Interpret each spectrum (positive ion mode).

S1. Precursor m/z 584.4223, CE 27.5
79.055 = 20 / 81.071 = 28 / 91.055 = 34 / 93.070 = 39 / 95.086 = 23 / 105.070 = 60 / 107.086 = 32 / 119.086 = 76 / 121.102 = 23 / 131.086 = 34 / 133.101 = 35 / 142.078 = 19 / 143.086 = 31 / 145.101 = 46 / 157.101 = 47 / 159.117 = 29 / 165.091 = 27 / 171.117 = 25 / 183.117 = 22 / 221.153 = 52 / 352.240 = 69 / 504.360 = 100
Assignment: Small ions: 171.117 C13H15+, 159.117 C12H15+, 157.101 C12H13+, 145.101 C11H13+, 143.086 C11H11+, 133.101 C10H13+, 131.086 C10H11+, 121.102 C9H13+, 119.086 C9H11+, 107.086 C8H11+, 105.070 C8H9+, 95.086 C7H11+, 93.070 C7H9+, 91.055 C7H7+, 79.055 C6H7+. Often a marker: 91.055 (benzyl or tropylium); isomers are possible. No confident formula. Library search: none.

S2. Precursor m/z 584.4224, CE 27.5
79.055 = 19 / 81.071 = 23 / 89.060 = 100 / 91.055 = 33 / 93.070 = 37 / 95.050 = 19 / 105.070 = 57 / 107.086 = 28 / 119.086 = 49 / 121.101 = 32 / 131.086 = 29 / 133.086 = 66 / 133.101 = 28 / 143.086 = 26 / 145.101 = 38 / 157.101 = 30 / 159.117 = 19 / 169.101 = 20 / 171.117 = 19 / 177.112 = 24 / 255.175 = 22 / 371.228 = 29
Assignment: Small ions: 171.117 C13H15+, 169.101 C13H13+, 159.117 C12H15+, 157.101 C12H13+, 145.101 C11H13+, 143.086 C11H11+, 133.101 C10H13+, 133.086 C6H13O3+, 131.086 C10H11+, 121.101 C9H13+, 119.086 C9H11+, 107.086 C8H11+, 105.070 C8H9+, 95.050 C6H7O+, 93.070 C7H9+, 91.055 C7H7+, 89.060 C4H9O2+. Often a marker: 133.086 (polyethylene glycol unit), 91.055 (benzyl or tropylium), 89.060 (polyethylene glycol unit); isomers are possible. No confident formula. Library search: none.

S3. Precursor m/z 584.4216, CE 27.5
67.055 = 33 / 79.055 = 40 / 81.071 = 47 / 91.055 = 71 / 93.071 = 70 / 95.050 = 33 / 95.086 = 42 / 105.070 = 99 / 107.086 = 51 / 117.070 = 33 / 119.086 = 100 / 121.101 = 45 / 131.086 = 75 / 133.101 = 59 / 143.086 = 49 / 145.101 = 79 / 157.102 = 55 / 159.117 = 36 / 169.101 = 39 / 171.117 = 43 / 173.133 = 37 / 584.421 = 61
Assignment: Ranked ion formulas (unconfirmed): C38H54N3O2+ (score 0.72, explains 91%). If right, neutral C38H53N3O2, [M+H]+. Under C38H54N3O2+: main product ions: 173.133 C13H17+, 171.117 C13H15+, 169.101 C13H13+, 159.117 C12H15+, 157.102 C12H13+, 145.101 C11H13+, 143.086 C11H11+, 133.101 C10H13+, 131.086 C10H11+, 121.101 C9H13+, 119.086 C9H11+, 117.070 C9H9+, 107.086 C8H11+, 105.070 C8H9+, 95.086 C7H11+, 95.050 C6H7O+, 93.071 C7H9+, 91.055 C7H7+, 81.071 C6H9+, 79.055 C6H7+, 67.055 C5H7+. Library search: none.

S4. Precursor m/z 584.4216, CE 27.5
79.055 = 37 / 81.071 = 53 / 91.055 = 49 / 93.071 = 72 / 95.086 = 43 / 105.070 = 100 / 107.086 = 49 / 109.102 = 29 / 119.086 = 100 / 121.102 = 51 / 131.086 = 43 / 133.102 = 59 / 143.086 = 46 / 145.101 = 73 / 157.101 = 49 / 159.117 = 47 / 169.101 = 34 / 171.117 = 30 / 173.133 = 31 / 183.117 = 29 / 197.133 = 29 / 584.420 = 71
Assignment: Ranked ion formulas (unconfirmed): C38H54N3O2+ (score 0.72, explains 90%). If right, neutral C38H53N3O2, [M+H]+. Under C38H54N3O2+: main product ions: 197.133 C15H17+, 183.117 C14H15+, 173.133 C13H17+, 171.117 C13H15+, 169.101 C13H13+, 159.117 C12H15+, 157.101 C12H13+, 145.101 C11H13+, 143.086 C11H11+, 133.102 C10H13+, 131.086 C10H11+, 121.102 C9H13+, 119.086 C9H11+, 109.102 C8H13+, 107.086 C8H11+, 105.070 C8H9+, 95.086 C7H11+, 93.071 C7H9+, 91.055 C7H7+, 81.071 C6H9+, 79.055 C6H7+. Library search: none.

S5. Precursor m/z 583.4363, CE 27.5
55.055 = 19 C4H7+ / 67.055 = 48 C5H7+ / 69.071 = 17 C5H9+ / 79.055 = 44 C6H7+ / 81.071 = 43 C6H9+ / 91.055 = 39 C7H7+ / 93.071 = 45 C7H9+ / 95.086 = 35 C7H11+ / 105.070 = 35 C8H9+ / 107.086 = 23 C8H11+ / 119.086 = 35 C9H11+ / 121.102 = 22 C9H13+ / 131.086 = 25 C10H11+ / 133.102 = 27 C10H13+ / 145.101 = 26 C11H13+ / 147.117 = 18 C11H15+ / 157.102 = 18 C12H13+ / 159.117 = 17 C12H15+ / 171.117 = 18 C13H15+ / 259.206 = 18 C18H27O+ / 307.227 = 24 C19H31O3+ / 583.436 = 100 precursor
Assignment: Ion formula probably C37H59O5+.

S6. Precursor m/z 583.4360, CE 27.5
55.055 = 22 C4H7+ / 67.055 = 52 C5H7+ / 79.055 = 50 C6H7+ / 81.071 = 62 C6H9+ / 91.055 = 45 C7H7+ / 93.071 = 59 C7H9+ / 95.086 = 43 C7H11+ / 105.070 = 44 C8H9+ / 107.086 = 27 C8H11+ / 109.102 = 18 C8H13+ / 117.070 = 19 C9H9+ / 119.086 = 43 C9H11+ / 121.102 = 27 C9H13+ / 131.086 = 29 C10H11+ / 133.101 = 37 C10H13+ / 145.101 = 26 C11H13+ / 147.117 = 21 C11H15+ / 157.101 = 21 C12H13+ / 159.117 = 23 C12H15+ / 171.117 = 21 C13H15+ / 307.226 = 21 / 583.435 = 100 precursor
Assignment: Ion formula probably C37H59O5+.

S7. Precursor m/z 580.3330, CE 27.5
55.055 = 3 / 57.034 = 11 C3H5O+ / 57.071 = 9 C4H9+ / 67.055 = 4 / 69.034 = 4 / 71.050 = 68 C4H7O+ / 75.045 = 4 C3H7O2+ / 81.071 = 4 C6H9+ / 83.050 = 14 C5H7O+ / 85.029 = 100 C4H5O2+ / 85.065 = 14 C5H9O+ / 97.029 = 6 C5H5O2+ / 98.097 = 6 C6H12N+ / 109.102 = 6 C8H13+ / 111.045 = 14 C6H7O2+ / 127.039 = 6 C6H7O3+ / 129.055 = 48 C6H9O3+ / 147.065 = 18 C6H11O4+ / 164.092 = 7 C6H14NO4+ / 209.190 = 32 C14H25O+ / 255.196 = 11 C15H27O3+ / 368.184 = 6
Assignment: Ion formula probably C27H50NO12+. Estimated probability 0.88.

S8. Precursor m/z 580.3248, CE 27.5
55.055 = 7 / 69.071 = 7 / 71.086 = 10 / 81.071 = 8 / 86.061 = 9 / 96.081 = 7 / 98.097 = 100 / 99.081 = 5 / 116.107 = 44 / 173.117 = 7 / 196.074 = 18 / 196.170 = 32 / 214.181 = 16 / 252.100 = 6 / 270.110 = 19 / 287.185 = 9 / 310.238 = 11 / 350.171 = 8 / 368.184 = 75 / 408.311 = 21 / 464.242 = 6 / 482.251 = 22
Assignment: Small ions: 116.107 C6H14NO+, 99.081 C6H11O+, 98.097 C6H12N+, 96.081 C6H10N+, 86.061 C4H8NO+. Ranked ion formulas (unconfirmed): C27H51NO10P+ (score 0.47, explains 80%); C32H47NNaO7+ (score 0.17, explains 84%). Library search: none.

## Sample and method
Organism listed for the study: Nephrolepis auriculata
Mass spectrometer: Q Exactive
Data set: Reference metabolome of Nephrolepis auriculata, several tissues, redundant spectra removed
